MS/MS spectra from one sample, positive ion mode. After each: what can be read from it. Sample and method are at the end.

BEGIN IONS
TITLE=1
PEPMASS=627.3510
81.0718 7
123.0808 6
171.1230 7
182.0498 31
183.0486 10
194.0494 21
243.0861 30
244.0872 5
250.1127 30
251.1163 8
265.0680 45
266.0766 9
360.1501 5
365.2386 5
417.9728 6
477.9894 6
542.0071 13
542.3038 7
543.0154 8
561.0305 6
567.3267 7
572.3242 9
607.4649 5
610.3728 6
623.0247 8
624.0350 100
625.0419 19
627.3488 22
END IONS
Small ions: 171.1230 C7H15N4O+, 123.0808 C8H11O+. No confident formula. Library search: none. Retention 12.4 min.

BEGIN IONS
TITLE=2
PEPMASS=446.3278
97.0975 7
119.0850 8 C9H11+
135.1176 13
136.0390 100 C7H6NO2+
137.1313 9 C10H17+
152.0331 6
154.0483 25
164.0746 8 C6H14NO2S+
165.0931 11 C7H17O2S+
166.0999 5
179.1070 9 C11H15O2+
180.1048 7 C7H18NO2S+
205.1221 6 C13H17O2+
206.0805 6
208.0637 6 C7H14NO4S+
218.0814 6
232.0962 7
250.0990 6
262.1422 9
264.1240 7
274.1450 8
304.2656 6 C17H38NOS+
358.2691 6
428.3173 7 C24H46NO3S+ (H2O lost)
428.3614 7
446.3296 31 C24H48NO4S+ (precursor)
END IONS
Tentative composition C24H48NO4S+. Retention 12.8 min.

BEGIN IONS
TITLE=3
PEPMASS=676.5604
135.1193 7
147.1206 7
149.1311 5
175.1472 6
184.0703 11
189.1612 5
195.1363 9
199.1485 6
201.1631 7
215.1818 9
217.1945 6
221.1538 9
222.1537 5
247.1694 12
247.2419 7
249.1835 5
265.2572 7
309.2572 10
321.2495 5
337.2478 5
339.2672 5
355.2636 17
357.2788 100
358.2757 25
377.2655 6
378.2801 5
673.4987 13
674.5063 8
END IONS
Tentative composition C42H75O6+. The selected precursor is its M+1 isotope peak. Retention 15.0 min.

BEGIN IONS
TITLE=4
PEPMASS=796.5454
109.1030 6
128.0711 6 C6H10NO2+
184.0736 31 C5H15NO4P+
186.0866 4
225.2237 4
231.1239 4
238.2513 5
256.2615 8
299.2560 27
336.2295 6 C16H35NO4P+
337.2712 15
338.2721 5
362.3051 100 C23H40NO2+
363.3106 21
364.3164 4
380.3206 10
398.3143 7
409.2231 5
715.4194 4
793.4725 4
794.5721 6
796.5487 4 C44H79NO9P+ (precursor)
END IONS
Tentatively the lipid PC 36:5;O (C44H78NO9P, [M+H]+). Retention 12.8 min.

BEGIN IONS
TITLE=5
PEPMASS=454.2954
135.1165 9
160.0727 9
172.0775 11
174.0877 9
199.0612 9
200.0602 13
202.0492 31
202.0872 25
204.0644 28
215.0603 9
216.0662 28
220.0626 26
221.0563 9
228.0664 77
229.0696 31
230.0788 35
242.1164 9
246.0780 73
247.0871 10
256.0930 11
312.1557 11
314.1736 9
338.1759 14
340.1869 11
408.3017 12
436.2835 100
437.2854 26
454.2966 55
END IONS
Tentative composition C28H40NO4+. This scan alone may not settle the call. Retention 12.0 min.

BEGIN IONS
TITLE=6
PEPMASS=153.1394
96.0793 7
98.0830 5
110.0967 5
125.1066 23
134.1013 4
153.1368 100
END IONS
Small ions: 125.1066 C7H13N2+, 110.0967 C7H12N+. No confident formula. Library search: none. Retention 16.7 min.

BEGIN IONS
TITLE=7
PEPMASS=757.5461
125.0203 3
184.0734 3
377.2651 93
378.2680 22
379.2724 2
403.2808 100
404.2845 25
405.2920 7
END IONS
Formula candidates: C41H78N2O8P+ (score 0.33, explains 95%). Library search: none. Retention 11.3 min.

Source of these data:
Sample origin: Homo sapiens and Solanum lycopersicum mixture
Acquired on: maXis
Sample metadata: extract: 70/30 methanol/water, SPE Oasis HLB; material: mixture of human serum (NIST SRM 1950), human fecal extracts and tomato seedling extract; serum percent: 0
Study: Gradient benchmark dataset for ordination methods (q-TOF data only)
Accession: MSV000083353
